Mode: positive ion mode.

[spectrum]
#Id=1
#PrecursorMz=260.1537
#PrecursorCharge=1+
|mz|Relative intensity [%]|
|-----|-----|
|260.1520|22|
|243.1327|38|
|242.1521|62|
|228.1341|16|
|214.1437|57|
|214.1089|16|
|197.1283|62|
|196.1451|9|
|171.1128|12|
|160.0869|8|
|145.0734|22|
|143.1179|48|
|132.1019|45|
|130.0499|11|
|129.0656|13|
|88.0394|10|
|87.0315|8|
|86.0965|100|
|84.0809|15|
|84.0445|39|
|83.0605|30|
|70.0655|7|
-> By mass alone: 86.0965 C5H12N+, 84.0809 C5H10N+, 84.0445 C4H6NO+, 83.0605 C4H7N2+, 70.0655 C4H8N+. Elutes at 39 s.

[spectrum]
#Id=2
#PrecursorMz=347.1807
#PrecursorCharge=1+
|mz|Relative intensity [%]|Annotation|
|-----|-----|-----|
|347.1855|19||
|329.1703|21|C15H25N2O6+ (loss of H2O)|
|311.1592|22|C15H23N2O5+ (loss of 2 H2O)|
|303.1078|25||
|293.1488|35|C15H21N2O4+ (loss of 3 H2O)|
|239.1391|21|C12H19N2O3+|
|215.1388|16|C10H19N2O3+|
|201.1234|25|C9H17N2O3+|
|200.1400|13||
|187.1440|28|C9H19N2O2+|
|186.1125|60|C9H16NO3+|
|173.1286|61|C8H17N2O2+|
|150.0912|19|C9H12NO+|
|148.0607|13|C5H10NO4+|
|130.0862|19|C6H12NO2+|
|128.0705|21|C6H10NO2+|
|116.0706|25|C5H10NO2+|
|86.0965|100|C5H12N+|
|84.0809|39|C5H10N+|
|84.0445|13|C4H6NO+|
|72.0811|29|C4H10N+|
|70.0655|23|C4H8N+|
-> Tentative composition C15H27N2O7+. A better scan would help confirm this. Confidence 0.62. Elutes at 33 s.

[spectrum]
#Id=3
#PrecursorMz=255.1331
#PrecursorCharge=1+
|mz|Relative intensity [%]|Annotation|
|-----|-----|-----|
|255.1338|100|C12H19N2O4+ (precursor)|
|238.1184|5||
|237.1222|5|C12H17N2O3+ (loss of H2O)|
|210.1123|16|C11H16NO3+ (loss of CH3NO)|
|196.1525|3||
|195.1491|22||
|195.1128|5|C10H15N2O2+ (loss of C2H4O2)|
|192.1016|8|C11H14NO2+ (loss of CH5NO2)|
|192.0654|4|C10H10NO3+ (loss of C2H9NO)|
|185.0921|9|C8H13N2O3+ (loss of C4H6O)|
|155.0815|33|C7H11N2O2+|
|138.0187|4|C6H4NO3+|
|137.0709|6|C7H9N2O+|
|130.0863|4|C6H12NO2+|
|126.0550|4|C6H8NO2+|
|125.0711|5|C6H9N2O+|
|101.0597|7|C5H9O2+|
|86.0966|3|C5H12N+|
|84.0809|9|C5H10N+|
|83.0493|3|C5H7O+|
|70.0655|6|C4H8N+|
|55.0547|6|C4H7+|
-> Ion C12H19N2O4+, likely [M+H]+ of C12H18N2O4; structure open. Confidence 0.81. Elutes at 35 s.

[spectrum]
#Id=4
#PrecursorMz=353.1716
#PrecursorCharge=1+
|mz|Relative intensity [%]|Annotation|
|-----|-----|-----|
|353.1714|100|C17H25N2O6+ (precursor)|
|253.1179|12|C12H17N2O4+|
|235.1076|9|C12H15N2O3+|
|217.0974|5|C12H13N2O2+|
|175.0869|7|C10H11N2O+|
|166.0862|14|C9H12NO2+|
|145.0497|7|C6H9O4+|
|142.0863|5|C7H12NO2+|
|136.0758|8|C8H10NO+|
|130.0862|8|C6H12NO2+|
|128.0706|5|C6H10NO2+|
|120.0808|17|C8H10N+|
|116.0705|6|C5H10NO2+|
|110.0712|6||
|101.0598|5|C5H9O2+|
|86.0965|7|C5H12N+|
|84.0809|19|C5H10N+|
|84.0446|6|C4H6NO+|
|81.0337|4|C5H5O+|
|72.0811|8|C4H10N+|
|70.0655|11|C4H8N+|
|55.0548|5|C4H7+|
-> Tentative composition C17H25N2O6+. The call may need more than this one scan. Confidence 0.53. Elutes at 31 s.

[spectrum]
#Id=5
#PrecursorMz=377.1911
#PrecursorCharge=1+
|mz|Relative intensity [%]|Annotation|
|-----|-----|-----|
|377.1911|55|C16H29N2O8+ (precursor)|
|359.1816|63|C16H27N2O7+ (loss of H2O)|
|341.1707|100|C16H25N2O6+ (loss of 2 H2O)|
|323.1596|36|C16H23N2O5+ (loss of 3 H2O)|
|293.1490|49|C15H21N2O4+ (loss of CH8O4)|
|281.1487|54|C14H21N2O4+ (loss of C2H8O4)|
|246.1335|62|C11H20NO5+|
|216.1232|42|C10H18NO4+|
|200.1279|78|C10H18NO3+|
|166.0862|45|C9H12NO2+|
|160.0969|38|C7H14NO3+|
|130.0860|23|C6H12NO2+|
|128.0706|25|C6H10NO2+|
|120.0808|47|C8H10N+|
|116.0706|34|C5H10NO2+|
|100.0757|36|C5H10NO+|
|86.0965|63|C5H12N+|
|84.0809|63|C5H10N+|
|84.0445|20|C4H6NO+|
|81.0337|24|C5H5O+|
|72.0811|35|C4H10N+|
|70.0655|40|C4H8N+|
-> Ion C16H29N2O8+, likely [M+H]+ of C16H28N2O8; structure open. A better scan would help confirm this. Confidence 0.71. Elutes at 33 s.

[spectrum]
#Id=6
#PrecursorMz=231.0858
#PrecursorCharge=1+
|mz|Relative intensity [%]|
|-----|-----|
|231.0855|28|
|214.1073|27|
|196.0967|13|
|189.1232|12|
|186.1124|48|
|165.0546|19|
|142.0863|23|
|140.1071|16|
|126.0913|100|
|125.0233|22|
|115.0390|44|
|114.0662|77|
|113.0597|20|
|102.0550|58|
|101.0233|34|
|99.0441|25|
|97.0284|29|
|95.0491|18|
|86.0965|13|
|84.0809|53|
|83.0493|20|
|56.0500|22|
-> Mass differences fit C5H8O4 to 99.0441. By mass alone: 115.0390 C5H7O3+, 102.0550 C4H8NO2+, 101.0233 C4H5O3+, 84.0809 C5H10N+, 56.0500 C3H6N+. Elutes at 35 s.

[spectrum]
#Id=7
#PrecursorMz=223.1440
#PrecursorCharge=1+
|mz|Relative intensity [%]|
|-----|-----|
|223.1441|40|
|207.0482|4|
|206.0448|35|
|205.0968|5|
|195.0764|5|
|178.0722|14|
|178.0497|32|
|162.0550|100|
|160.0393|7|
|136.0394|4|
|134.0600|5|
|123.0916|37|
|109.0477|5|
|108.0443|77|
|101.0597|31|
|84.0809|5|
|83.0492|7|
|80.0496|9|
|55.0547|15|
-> Tentative composition C12H19N2O2+. A better scan would help confirm this. Elutes at 30 s.

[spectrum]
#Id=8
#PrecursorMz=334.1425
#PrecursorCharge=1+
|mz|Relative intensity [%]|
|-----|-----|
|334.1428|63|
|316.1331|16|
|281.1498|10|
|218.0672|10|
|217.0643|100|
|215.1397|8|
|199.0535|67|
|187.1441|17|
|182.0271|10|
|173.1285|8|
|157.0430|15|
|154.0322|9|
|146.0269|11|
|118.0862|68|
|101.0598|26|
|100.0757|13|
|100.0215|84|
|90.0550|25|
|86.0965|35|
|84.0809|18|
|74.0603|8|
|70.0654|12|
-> Ranked ion formulas (unconfirmed): C13H24N3O5S+ 0.45. Mass differences fit H2O to 316.1331. By mass alone: 118.0862 C5H12NO2+, 90.0550 C3H8NO2+, 86.0965 C5H12N+, 84.0809 C5H10N+, 74.0603 C3H8NO+, 70.0654 C4H8N+. Elutes at 34 s.

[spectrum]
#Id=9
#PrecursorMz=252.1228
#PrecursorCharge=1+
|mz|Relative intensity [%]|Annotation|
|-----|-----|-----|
|252.1233|56|C13H18NO4+ (precursor)|
|235.1446|18||
|235.1137|18||
|234.1114|94|C13H16NO3+ (loss of H2O)|
|207.1127|24||
|206.1173|28|C12H16NO2+ (loss of CH2O2)|
|153.1023|21||
|152.0705|15|C8H10NO2+|
|151.0867|22||
|144.0810|17|C10H10N+|
|137.0459|100||
|132.0807|45|C9H10N+|
|120.0809|37|C8H10N+|
|110.0714|20||
|104.1069|18|C5H14NO+|
|101.0598|31|C5H9O2+|
|86.0966|38|C5H12N+|
|84.0809|43|C5H10N+|
|72.0811|21|C4H10N+|
|70.0655|64|C4H8N+|
|58.0657|15|C3H8N+|
|55.0548|20|C4H7+|
-> Ion C13H18NO4+, likely [M+H]+ of C13H17NO4; structure open. A better scan would help confirm this. Confidence 0.86. Elutes at 38 s.

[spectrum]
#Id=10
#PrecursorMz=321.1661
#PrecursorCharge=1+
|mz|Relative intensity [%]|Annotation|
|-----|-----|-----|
|305.1598|22||
|304.1385|82|C13H22NO7+ (loss of NH3)|
|286.1280|63|C13H20NO6+ (loss of H2O + NH3)|
|276.1437|36|C12H22NO6+ (loss of CH3NO)|
|276.1066|22|C11H18NO7+ (loss of C2H7N)|
|267.1338|56|C13H19N2O4+ (loss of 3 H2O)|
|258.1333|85|C12H20NO5+ (loss of CH5NO2)|
|240.1217|21|C12H18NO4+ (loss of CH7NO3)|
|236.1393|52||
|200.1279|22|C10H18NO3+|
|186.0761|31|C8H12NO4+|
|175.1191|41||
|173.1286|43|C8H17N2O2+|
|168.0656|24|C8H10NO3+|
|164.1070|33|C10H14NO+|
|138.0550|73|C7H8NO2+|
|116.0706|22|C5H10NO2+|
|86.0965|87|C5H12N+|
|84.0809|43|C5H10N+|
|72.0811|24|C4H10N+|
|70.0655|89|C4H8N+|
|60.0561|100||
-> Ion C13H25N2O7+, likely [M+H]+ of C13H24N2O7; structure open. A better scan would help confirm this. Confidence 0.71. Elutes at 34 s.

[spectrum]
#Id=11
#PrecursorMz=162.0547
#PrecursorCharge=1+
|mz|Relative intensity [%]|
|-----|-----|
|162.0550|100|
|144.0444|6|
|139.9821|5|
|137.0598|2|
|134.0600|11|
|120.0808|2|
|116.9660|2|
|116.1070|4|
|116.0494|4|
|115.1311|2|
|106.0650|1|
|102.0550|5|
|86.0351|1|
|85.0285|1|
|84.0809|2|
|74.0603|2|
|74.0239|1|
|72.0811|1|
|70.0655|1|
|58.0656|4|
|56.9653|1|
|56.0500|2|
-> Ion C9H8NO2+, likely [M+H]+ of C9H7NO2; structure open. Elutes at 31 s.

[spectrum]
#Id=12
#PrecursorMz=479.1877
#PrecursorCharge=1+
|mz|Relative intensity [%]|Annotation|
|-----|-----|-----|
|205.0900|4||
|204.0867|42|C8H14NO5+|
|186.0761|31|C8H12NO4+|
|168.0656|35|C8H10NO3+|
|166.0864|15|C9H12NO2+|
|144.0656|19|C6H10NO3+|
|139.0586|8||
|138.0550|100|C7H8NO2+|
|126.0550|27|C6H8NO2+|
|120.0808|17|C8H10N+|
|116.0706|7|C5H10NO2+|
|98.0601|5|C5H8NO+|
|84.0809|7|C5H10N+|
|84.0446|6|C4H6NO+|
|70.0655|6|C4H8N+|
-> Likely (NAG)(NAM)-None, CC(=O)NC1C(OC2C(CO)OC(O)C(NC(C)=O)C2OC(C)C(=O)O)OC(CO)C(O)C1O or a close isomer (C19H32N2O13, [M+H-H2O]+). Likely class: Organooxygen compounds. Confidence 0.79. Elutes at 33 s.
Chance of each structure: (NAG)(NAM)-None, CC(=O)NC1C(OC2C(CO)OC(O)C(NC(C)=O)C2OC(C)C(=O)O)OC(CO)C(O)C1O as [M+H-H2O]+ (47%) | (NAG)(anNAM)-None, CC(=O)NC1C(OC2C3COC(O3)C(NC(C)=O)C2OC(C)C(=O)O)OC(CO)C(O)C1O as [M+H]+ (7%) | beta-MurNAc-(1->4)-GlcpNAc, CC(=O)NC1C(O)OC(CO)C(OC2OC(CO)C(O)C(OC(C)C(=O)O)C2NC(C)=O)C1O as [M+H-H2O]+ (7%) | CC(=O)NC1C(OC(=O)C(C)OC2C(O)C(CO)OC(O)C2NC(C)=O)OC(CO)C(O)C1O as [M+H-H2O]+ (3%) | other (36%)

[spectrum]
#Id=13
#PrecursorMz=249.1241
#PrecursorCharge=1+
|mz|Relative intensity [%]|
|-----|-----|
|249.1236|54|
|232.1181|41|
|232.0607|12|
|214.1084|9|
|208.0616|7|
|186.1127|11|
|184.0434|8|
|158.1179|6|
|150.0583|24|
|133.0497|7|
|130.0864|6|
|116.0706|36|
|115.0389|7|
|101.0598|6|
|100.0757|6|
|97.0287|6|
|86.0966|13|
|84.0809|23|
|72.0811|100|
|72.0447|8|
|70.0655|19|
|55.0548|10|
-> By mass alone: 116.0706 C5H10NO2+, 115.0389 C5H7O3+, 86.0966 C5H12N+, 84.0809 C5H10N+, 72.0811 C4H10N+, 72.0447 C3H6NO+, 70.0655 C4H8N+, 55.0548 C4H7+. Elutes at 37 s.

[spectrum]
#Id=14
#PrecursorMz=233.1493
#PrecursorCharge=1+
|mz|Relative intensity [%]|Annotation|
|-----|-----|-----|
|233.1496|14|C10H21N2O4+ (precursor)|
|215.1389|6|C10H19N2O3+ (loss of H2O)|
|187.1441|26|C9H19N2O2+ (loss of CH2O2)|
|186.1122|5|C9H16NO3+ (loss of CH5NO)|
|146.0270|4||
|132.1019|33|C6H14NO2+|
|132.0808|6|C9H10N+|
|132.0113|6||
|102.0550|5|C4H8NO2+|
|101.0710|6|C4H9N2O+|
|86.0965|28|C5H12N+|
|84.0809|4|C5H10N+|
|74.0603|100|C3H8NO+|
|58.0656|4|C3H8N+|
|56.0500|10|C3H6N+|
-> Ion C10H21N2O4+, likely [M+H]+ of C10H20N2O4; structure open. Likely class: Carboxylic acids and derivatives. Confidence 0.96. Elutes at 37 s.
Chance of each structure for C10H20N2O4 [M+H]+: Threonylleucine, CC(C)CC(NC(=O)C(N)C(C)O)C(=O)O (30%) | Thr-Ile, CCC(C)C(NC(=O)C(N)C(C)O)C(=O)O (10%) | other (60%)

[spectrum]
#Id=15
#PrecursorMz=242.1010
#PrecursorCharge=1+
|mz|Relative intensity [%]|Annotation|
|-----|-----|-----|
|242.0991|100|C9H17NNaO5+ (precursor)|
|226.1069|7||
|225.1246|12||
|224.0901|18|C9H15NNaO4+ (loss of H2O)|
|210.0877|12||
|206.0439|7||
|197.1282|21||
|153.0526|11|C6H10NaO3+ (loss of C3H7NO2)|
|141.1022|27||
|130.0862|10|C6H12NO2+|
|127.0501|54||
|126.0915|8|C7H12NO+|
|117.0546|15|C5H9O3+|
|112.0369|9|C3H7NNaO2+|
|99.0441|9|C5H7O2+|
|86.0965|23|C5H12N+|
|84.0809|36|C5H10N+|
|84.0445|12|C4H6NO+|
|83.0604|9||
|82.0652|7|C5H8N+|
|72.0811|7|C4H10N+|
|70.0654|17|C4H8N+|
-> Ion C9H17NNaO5+, likely [M+Na]+ of C9H17NO5; structure open. Confidence 0.94. Elutes at 35 s.
Chance of each structure for C9H17NO5 [M+Na]+: pantothenic acid, CC(C)(CO)C(O)C(=O)NCCC(=O)O (17%) | other (83%)

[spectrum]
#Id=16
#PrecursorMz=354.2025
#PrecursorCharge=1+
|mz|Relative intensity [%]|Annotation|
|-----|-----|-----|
|354.2028|100|C17H28N3O5+ (precursor)|
|337.1764|5|C17H25N2O5+ (loss of NH3)|
|309.1807|11|C16H25N2O4+ (loss of CH3NO)|
|292.1737|9||
|291.1698|46|C16H23N2O3+ (loss of CH5NO2)|
|225.1235|4|C11H17N2O3+|
|191.1180|5|C11H15N2O+|
|182.0811|10|C9H12NO3+|
|173.0925|3|C7H13N2O3+|
|164.0706|7|C9H10NO2+|
|147.1125|3|C6H15N2O2+|
|136.0756|4|C8H10NO+|
|130.0862|11|C6H12NO2+|
|128.0708|3|C6H10NO2+|
|120.0807|4|C8H10N+|
|116.0706|8|C5H10NO2+|
|112.0757|3|C6H10NO+|
|86.0964|5|C5H12N+|
|84.0809|19|C5H10N+|
|84.0445|3|C4H6NO+|
|72.0811|4|C4H10N+|
|70.0655|9|C4H8N+|
-> Tentative composition C17H28N3O5+. The call may need more than this one scan. Confidence 0.59. Elutes at 36 s.

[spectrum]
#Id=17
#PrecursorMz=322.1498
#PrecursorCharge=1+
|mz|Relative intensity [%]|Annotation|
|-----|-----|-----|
|322.1451|19||
|305.1431|13||
|304.1385|74|C13H22NO7+ (loss of H2O)|
|287.1317|12||
|286.1281|71|C13H20NO6+ (loss of 2 H2O)|
|276.1438|40|C12H22NO6+ (loss of CH2O2)|
|259.1360|14||
|258.1334|100|C12H20NO5+ (loss of CH2O2 + H2O)|
|240.1229|27|C12H18NO4+ (loss of CH6O4)|
|210.1126|11|C11H16NO3+|
|164.1072|14|C10H14NO+|
|146.0601|59|C9H8NO+|
|128.1067|10|C7H14NO+|
|127.0864|11||
|111.0441|22|C6H7O2+|
|102.0913|38|C5H12NO+|
|86.0965|45|C5H12N+|
|84.0809|21|C5H10N+|
|81.0336|12|C5H5O+|
|72.0811|10|C4H10N+|
|70.0655|25|C4H8N+|
|60.0561|36||
-> Ion C13H24NO8+, likely [M+H]+ of C13H23NO8; structure open. Confidence 0.90. Elutes at 37 s.

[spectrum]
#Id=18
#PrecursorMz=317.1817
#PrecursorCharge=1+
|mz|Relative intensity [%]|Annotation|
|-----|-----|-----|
|280.1168|8||
|234.1118|6||
|201.1232|9|C9H17N2O3+|
|201.0325|8||
|189.1068|9||
|188.1030|100|C7H14N3O3+|
|185.1647|11|C10H21N2O+|
|173.1286|9|C8H17N2O2+|
|171.1130|9|C8H15N2O2+|
|148.0605|21|C5H10NO4+|
|146.0811|25|C6H12NO3+|
|145.0860|15|C7H13O3+|
|143.1179|41|C7H15N2O+|
|130.0862|8|C6H12NO2+|
|130.0499|6|C5H8NO3+|
|116.0706|18|C5H10NO2+|
|100.0757|7|C5H10NO+|
|86.0965|55|C5H12N+|
|84.0809|16|C5H10N+|
|72.0811|17|C4H10N+|
|71.0495|8|C4H7O+|
|70.0655|13|C4H8N+|
-> Ion C13H25N4O5+, likely [M+H]+ of C13H24N4O5; structure open. A better scan would help confirm this. Confidence 0.92. Elutes at 38 s.

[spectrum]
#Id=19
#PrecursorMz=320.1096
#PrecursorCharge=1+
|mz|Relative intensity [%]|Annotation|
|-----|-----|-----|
|320.1096|100|C14H19NNaO6+ (precursor)|
|301.1170|13||
|267.1339|37||
|261.0843|19||
|232.1178|17|C10H18NO5+ (loss of C4HNaO)|
|230.0789|35|C11H13NNaO3+ (loss of C3H6O3)|
|227.0890|24|C9H16NaO5+ (loss of C5H3NO)|
|221.1286|27||
|211.0870|13||
|188.0684|18|C9H11NNaO2+|
|186.1129|18|C9H16NO3+|
|173.1286|11||
|171.0502|15||
|143.1180|9||
|130.0863|10|C6H12NO2+|
|113.0210|10|C3H6NaO3+|
|112.0756|9|C6H10NO+|
|88.0758|27|C4H10NO+|
|86.0965|27|C5H12N+|
|84.0810|21|C5H10N+|
|72.0811|12|C4H10N+|
|70.0655|16|C4H8N+|
-> Tentative composition C14H19NNaO6+. A better scan would help confirm this. Confidence 0.72. Elutes at 40 s.

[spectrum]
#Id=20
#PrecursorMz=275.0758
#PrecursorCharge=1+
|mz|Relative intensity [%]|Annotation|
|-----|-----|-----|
|258.1332|28||
|257.0655|21|C10H10N4NaO3+ (loss of H2O)|
|230.1385|41||
|229.0705|51|C9H10N4NaO2+ (loss of CH2O2)|
|211.0600|52|C9H8N4NaO+ (loss of CH2O2 + H2O)|
|210.1125|21||
|193.0495|35||
|181.0495|41||
|168.0655|18|C8H10NO3+|
|163.0390|72||
|157.0496|38|C7H9O4+|
|144.1019|15||
|144.0655|23|C6H10NO3+|
|143.1179|17||
|140.0705|15|C7H10NO2+|
|139.0390|27|C7H7O3+|
|138.0549|100|C7H8NO2+|
|126.0549|20|C6H8NO2+|
|112.0757|23|C6H10NO+|
|86.0965|32||
|84.0809|19|C5H10N+|
|70.0654|18|C4H8N+|
-> Ion C10H12N4NaO4+, likely [M+Na]+ of C10H12N4O4; structure open. A better scan would help confirm this. Confidence 0.73. Elutes at 31 s.
Chance of each structure for C10H12N4O4 [M+Na]+: Deoxyinosine, O=c1[nH]cnc2c1ncn2C1CC(O)C(CO)O1 (20%) | other (80%)

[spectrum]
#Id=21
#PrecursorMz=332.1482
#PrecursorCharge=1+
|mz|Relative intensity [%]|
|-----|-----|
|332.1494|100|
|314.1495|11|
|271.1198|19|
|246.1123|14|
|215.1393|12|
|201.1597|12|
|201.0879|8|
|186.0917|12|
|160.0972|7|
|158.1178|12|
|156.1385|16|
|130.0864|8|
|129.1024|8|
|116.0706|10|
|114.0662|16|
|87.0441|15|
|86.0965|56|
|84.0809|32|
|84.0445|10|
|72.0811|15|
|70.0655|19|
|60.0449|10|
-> Mass differences fit C6H10O4 to 186.0917. By mass alone: 160.0972 C7H14NO3+, 116.0706 C5H10NO2+, 87.0441 C4H7O2+, 86.0965 C5H12N+, 84.0809 C5H10N+, 84.0445 C4H6NO+, 72.0811 C4H10N+, 70.0655 C4H8N+, 60.0449 C2H6NO+. Elutes at 40 s.

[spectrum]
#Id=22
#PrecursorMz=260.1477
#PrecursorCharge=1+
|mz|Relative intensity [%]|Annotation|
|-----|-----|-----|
|260.1508|31|C12H22NO5+ (precursor)|
|243.1330|34||
|242.1486|43||
|228.1346|12||
|215.1477|10||
|214.1437|80|C11H20NO3+ (loss of CH2O2)|
|214.1103|12||
|197.1283|58||
|196.1301|12||
|171.1129|8||
|145.0734|29||
|143.1179|40||
|132.1019|43|C6H14NO2+|
|130.0499|10|C5H8NO3+|
|129.0657|13||
|88.0394|12|C3H6NO2+|
|87.0315|13||
|86.0965|100|C5H12N+|
|84.0809|21|C5H10N+|
|84.0445|39|C4H6NO+|
|83.0605|26||
|70.0655|9|C4H8N+|
-> Tentative composition C12H22NO5+. Confidence 0.74. Elutes at 37 s.

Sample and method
Sample origin: Mus musculus
Instrument: Q Exactive
Study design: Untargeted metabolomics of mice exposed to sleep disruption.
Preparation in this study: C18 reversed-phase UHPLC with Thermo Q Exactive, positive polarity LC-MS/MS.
Treatment: sleep disruption (group not specified)
Strain: C57BL/6N
Method: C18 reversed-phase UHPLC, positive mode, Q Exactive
Study: ONR MouseStudy
